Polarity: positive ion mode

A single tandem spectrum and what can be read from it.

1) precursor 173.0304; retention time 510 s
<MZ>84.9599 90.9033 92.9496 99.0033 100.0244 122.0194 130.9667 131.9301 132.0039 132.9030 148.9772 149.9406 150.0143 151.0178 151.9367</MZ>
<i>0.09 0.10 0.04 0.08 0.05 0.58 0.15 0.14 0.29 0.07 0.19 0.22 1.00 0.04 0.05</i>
Reads as inorganic or metal-containing ion. This scan alone may not settle the call.
